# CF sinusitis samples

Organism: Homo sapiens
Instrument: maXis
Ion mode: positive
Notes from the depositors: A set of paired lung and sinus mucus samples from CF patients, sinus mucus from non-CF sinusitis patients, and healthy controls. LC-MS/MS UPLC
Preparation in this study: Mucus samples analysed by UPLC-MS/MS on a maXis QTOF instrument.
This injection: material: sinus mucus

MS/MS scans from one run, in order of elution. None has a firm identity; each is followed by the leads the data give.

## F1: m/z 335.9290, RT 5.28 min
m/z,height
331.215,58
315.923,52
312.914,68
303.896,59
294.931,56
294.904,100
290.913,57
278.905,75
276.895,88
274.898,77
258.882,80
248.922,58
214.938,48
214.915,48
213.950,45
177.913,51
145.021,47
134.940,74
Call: Reads as inorganic or metal-containing ion. Confidence 0.65.

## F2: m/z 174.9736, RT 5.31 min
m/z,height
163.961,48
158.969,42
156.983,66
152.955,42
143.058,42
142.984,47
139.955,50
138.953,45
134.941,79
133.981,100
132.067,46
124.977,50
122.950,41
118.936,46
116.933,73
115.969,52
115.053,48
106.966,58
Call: Reads as inorganic or metal-containing ion. Confidence 0.65.

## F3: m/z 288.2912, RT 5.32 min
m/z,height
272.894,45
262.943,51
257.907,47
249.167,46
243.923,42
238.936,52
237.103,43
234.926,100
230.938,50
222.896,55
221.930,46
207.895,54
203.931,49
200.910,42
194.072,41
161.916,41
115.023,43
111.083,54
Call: Ion formula probably C17H38NO2+. Much of the strong signal is not assigned to this ion.

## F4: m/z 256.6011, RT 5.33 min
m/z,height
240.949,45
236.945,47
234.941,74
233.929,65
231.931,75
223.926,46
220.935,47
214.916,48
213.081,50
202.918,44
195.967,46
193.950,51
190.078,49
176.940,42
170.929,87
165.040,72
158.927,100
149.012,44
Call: Reads as inorganic or metal-containing ion. Confidence 0.65.

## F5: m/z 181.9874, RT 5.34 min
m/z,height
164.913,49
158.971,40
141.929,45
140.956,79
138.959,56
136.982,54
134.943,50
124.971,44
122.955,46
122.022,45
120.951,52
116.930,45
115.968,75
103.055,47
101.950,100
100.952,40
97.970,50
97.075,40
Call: Reads as inorganic or metal-containing ion. Confidence 0.65.

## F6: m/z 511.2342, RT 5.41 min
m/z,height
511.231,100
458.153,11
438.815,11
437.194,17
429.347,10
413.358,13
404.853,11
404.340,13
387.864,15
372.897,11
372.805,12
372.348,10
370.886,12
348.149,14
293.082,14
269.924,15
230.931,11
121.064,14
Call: Ion formula probably C27H36NaO8+. Much of the strong signal is not assigned to this ion.

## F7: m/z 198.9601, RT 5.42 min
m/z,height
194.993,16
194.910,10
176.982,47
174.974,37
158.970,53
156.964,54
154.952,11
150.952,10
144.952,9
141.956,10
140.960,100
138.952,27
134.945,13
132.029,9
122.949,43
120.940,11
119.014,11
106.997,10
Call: Reads as inorganic or metal-containing ion. Confidence 0.80.

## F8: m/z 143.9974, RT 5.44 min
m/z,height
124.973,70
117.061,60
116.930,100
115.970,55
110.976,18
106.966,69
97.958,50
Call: Reads as inorganic or metal-containing ion. Confidence 0.65.
